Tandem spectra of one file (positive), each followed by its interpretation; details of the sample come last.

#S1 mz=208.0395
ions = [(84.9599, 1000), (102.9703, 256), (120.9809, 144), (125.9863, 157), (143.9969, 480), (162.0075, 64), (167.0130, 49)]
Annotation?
Likely calcium adduct ion: CaC7H10N3O2+. Estimated probability 0.80. Retention time: 5.3 min.

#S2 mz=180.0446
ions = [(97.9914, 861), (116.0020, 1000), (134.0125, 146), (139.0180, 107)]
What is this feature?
Likely calcium adduct ion: CaC6H10N3O+. Estimated probability 0.90. Retention time: 5.3 min.

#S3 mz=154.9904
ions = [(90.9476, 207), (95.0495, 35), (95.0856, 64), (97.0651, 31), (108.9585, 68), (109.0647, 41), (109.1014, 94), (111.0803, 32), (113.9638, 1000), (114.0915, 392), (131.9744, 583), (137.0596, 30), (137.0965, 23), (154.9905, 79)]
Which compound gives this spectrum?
Likely iron adduct ion: FeC4H7N2O+. Estimated probability 0.92. Retention time: 5.3 min.

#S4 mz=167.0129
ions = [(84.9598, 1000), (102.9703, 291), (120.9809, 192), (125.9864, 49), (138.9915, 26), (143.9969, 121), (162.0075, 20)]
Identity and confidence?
Likely inorganic or metal-containing ion. Estimated probability 0.80. Retention time: 5.4 min.

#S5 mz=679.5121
ions = [(96.0808, 58, "C6H10N+"), (100.1124, 104, "C6H14N+"), (114.0917, 196, "C6H12NO+"), (196.1711, 83), (209.1648, 158, "C12H21N2O+"), (213.1970, 111, "C12H25N2O+"), (308.2711, 66), (309.2549, 60), (326.2787, 60), (331.2551, 56), (439.3648, 56, "C24H47N4O3+"), (552.4476, 68, "C30H58N5O4+"), (661.4985, 225), (679.5121, 1000, "C36H67N6O6+ (precursor)")]
What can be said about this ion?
C36H67N6O6+; most likely C36H66N6O6 as [M+H]+. No structure assigned. This scan alone may not settle the call. Estimated probability 0.76. Retention time: 5.4 min.

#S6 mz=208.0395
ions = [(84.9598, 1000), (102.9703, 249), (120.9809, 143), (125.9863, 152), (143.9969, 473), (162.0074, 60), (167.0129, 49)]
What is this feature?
Likely calcium adduct ion: CaC7H10N3O2+. Estimated probability 0.80. Retention time: 5.4 min.

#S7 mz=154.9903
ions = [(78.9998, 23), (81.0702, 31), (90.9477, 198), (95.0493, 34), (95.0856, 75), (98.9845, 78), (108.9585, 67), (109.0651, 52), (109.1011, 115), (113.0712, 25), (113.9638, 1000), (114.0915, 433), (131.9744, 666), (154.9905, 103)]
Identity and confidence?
Likely iron adduct ion: FeC4H7N2O+. Estimated probability 0.92. Retention time: 5.4 min.

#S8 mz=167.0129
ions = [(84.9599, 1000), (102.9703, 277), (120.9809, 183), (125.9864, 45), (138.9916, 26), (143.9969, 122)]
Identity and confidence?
Likely inorganic or metal-containing ion. Estimated probability 0.80. Retention time: 5.4 min.

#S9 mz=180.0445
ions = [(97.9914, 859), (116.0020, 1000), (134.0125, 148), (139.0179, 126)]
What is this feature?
Likely calcium adduct ion: CaC6H10N3O+. Estimated probability 0.90. Retention time: 5.5 min.

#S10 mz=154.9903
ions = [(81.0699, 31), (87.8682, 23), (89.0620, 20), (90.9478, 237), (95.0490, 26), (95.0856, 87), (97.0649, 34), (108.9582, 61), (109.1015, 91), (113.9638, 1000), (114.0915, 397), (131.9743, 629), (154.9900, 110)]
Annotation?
Likely iron adduct ion: FeC4H7N2O+. Estimated probability 0.92. Retention time: 5.5 min.

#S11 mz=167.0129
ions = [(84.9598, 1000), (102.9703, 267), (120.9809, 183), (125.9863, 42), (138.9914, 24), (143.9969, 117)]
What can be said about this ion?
Likely inorganic or metal-containing ion. Estimated probability 0.80. Retention time: 5.5 min.

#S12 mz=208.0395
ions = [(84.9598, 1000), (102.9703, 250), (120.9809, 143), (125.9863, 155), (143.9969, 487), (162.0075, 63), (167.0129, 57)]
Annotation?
Likely calcium adduct ion: CaC7H10N3O2+. Estimated probability 0.80. Retention time: 5.6 min.

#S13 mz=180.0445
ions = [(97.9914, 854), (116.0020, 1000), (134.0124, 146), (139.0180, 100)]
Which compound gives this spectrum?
Likely calcium adduct ion: CaC6H10N3O+. Estimated probability 0.90. Retention time: 5.6 min.

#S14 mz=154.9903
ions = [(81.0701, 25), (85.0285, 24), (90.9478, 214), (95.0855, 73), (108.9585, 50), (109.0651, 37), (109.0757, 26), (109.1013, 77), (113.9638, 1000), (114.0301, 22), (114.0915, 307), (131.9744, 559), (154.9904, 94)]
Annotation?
Likely iron adduct ion: FeC4H7N2O+. Estimated probability 0.92. Retention time: 5.6 min.

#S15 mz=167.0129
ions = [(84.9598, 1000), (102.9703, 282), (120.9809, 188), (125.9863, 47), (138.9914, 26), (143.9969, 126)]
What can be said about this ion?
Likely inorganic or metal-containing ion. Estimated probability 0.80. Retention time: 5.6 min.

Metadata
Source given for the study: environmental samples
MS platform: Q Exactive
Study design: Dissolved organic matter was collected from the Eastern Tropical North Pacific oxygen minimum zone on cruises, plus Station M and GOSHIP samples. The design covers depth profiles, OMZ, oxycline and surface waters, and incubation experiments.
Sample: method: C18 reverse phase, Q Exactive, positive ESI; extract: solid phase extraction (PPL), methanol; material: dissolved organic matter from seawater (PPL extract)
Dataset: Lab ETNP 2017 and 2018
